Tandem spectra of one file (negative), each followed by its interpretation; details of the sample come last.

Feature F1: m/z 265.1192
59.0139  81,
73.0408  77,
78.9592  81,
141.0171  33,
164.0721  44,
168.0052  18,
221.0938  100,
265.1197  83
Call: Likely H-Thr-Phe-OH, CC(O)C(N)C(=O)NC(Cc1ccccc1)C(=O)O or a close isomer (C13H18N2O4, [M-H]-). Confidence 0.82.
Peaks: m/z 59.0139 C2H3O2- | m/z 73.0408 C2H5N2O- loss of C11H12O3 | m/z 164.0721 C9H10NO2- loss of C4H7NO2 | m/z 221.0938 C11H13N2O3- loss of C2H4O | m/z 265.1197 precursor
Possible structures for C13H18N2O4 [M-H]- (probability): H-Thr-Phe-OH, CC(O)C(N)C(=O)NC(Cc1ccccc1)C(=O)O (0.82) | something else (0.18)

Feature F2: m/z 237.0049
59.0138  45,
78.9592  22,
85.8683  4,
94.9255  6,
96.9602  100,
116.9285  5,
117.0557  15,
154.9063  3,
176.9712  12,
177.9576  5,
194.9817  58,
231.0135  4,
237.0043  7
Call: Reads as inorganic or metal-containing ion. Confidence 0.65.

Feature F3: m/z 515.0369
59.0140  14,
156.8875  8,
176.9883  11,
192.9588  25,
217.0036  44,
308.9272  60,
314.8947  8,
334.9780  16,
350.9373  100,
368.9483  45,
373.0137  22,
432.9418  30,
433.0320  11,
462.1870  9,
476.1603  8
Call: Reads as inorganic or metal-containing ion. Confidence 0.65.

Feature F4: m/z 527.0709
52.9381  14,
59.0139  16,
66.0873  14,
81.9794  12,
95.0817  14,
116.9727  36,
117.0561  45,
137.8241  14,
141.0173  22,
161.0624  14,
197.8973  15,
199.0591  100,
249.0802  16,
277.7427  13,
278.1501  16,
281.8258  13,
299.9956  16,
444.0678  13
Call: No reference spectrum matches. Formula: undetermined.

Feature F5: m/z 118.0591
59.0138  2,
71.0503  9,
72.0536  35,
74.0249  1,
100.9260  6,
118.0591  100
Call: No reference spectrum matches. Formula: undetermined. Neutral losses: CH2O2 to 72.0536.

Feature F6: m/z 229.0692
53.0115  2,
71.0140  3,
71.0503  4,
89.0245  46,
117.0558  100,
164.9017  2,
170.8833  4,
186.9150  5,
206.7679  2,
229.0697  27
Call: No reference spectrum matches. Formula: undetermined.

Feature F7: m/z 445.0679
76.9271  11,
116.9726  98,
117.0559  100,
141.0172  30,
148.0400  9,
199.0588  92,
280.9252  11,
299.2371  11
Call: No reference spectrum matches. Formula: undetermined.

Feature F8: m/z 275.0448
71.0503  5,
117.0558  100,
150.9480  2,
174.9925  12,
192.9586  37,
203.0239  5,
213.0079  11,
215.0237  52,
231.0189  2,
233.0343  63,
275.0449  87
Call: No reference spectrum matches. Candidate ion formulas, none certain: C7H17O7P2- (68% of fragment height). Assuming C7H17O7P2-: fragment formulas: 233.0343 C5H15O6P2-, 215.0237 C5H13O5P2-, 213.0079 C5H11O5P2-, 203.0239 C4H13O5P2-, 174.9925 C2H9O5P2-, 117.0558 C5H9O3-, 71.0503 C4H7O-. Neutral losses: C2H2O to 233.0343, C2H4O2 to 215.0237.

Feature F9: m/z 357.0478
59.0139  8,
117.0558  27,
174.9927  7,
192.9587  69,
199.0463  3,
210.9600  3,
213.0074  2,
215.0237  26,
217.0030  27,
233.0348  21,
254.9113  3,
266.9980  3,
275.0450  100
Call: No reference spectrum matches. Formula: undetermined.

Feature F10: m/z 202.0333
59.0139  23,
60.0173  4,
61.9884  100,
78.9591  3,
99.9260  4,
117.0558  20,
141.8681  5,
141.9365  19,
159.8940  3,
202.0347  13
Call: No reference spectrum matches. Formula: undetermined.

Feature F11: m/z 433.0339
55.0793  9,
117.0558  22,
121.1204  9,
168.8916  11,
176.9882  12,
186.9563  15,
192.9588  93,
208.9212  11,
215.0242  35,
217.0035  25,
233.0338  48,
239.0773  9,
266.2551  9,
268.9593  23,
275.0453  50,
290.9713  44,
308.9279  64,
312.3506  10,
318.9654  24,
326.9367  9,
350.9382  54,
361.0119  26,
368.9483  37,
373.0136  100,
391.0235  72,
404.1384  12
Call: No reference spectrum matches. Formula: undetermined. Neutral losses: C2H2O to 391.0235, C2H4O2 to 373.0136.

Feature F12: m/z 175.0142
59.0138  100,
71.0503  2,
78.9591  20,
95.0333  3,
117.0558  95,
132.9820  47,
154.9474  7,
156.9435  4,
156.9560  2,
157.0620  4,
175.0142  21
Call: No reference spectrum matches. Formula: undetermined.

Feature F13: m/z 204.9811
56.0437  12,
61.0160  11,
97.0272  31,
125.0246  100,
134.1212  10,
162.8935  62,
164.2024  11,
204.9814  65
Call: [M-H]- of C6H6O6S; a weak lead is 3-Hydroxy-2-methyl-4-pyrone sulfate, Cc1occc(=O)c1OS(=O)(=O)O or something close to it.

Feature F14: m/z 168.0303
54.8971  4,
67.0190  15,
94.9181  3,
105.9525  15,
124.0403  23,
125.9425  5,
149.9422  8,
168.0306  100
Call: [M-H]- of C7H7NO4, probably N-(2-furoyl)glycine, O=C(O)CNC(=O)c1ccco1. Confidence 0.86.
Peaks: m/z 67.0190 C4H3O- from *c1ccco1 | m/z 124.0403 C6H6NO2- loss of CO2 | m/z 168.0306 precursor
Possible structures for C7H7NO4 [M-H]- (probability): N-(2-furoyl)glycine, O=C(O)CNC(=O)c1ccco1 (0.86) | something else (0.14)

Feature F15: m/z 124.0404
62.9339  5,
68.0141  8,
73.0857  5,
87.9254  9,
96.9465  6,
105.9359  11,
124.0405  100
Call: Ion C6H6NO2-, likely [M-H]- of C6H7NO2; structure open.
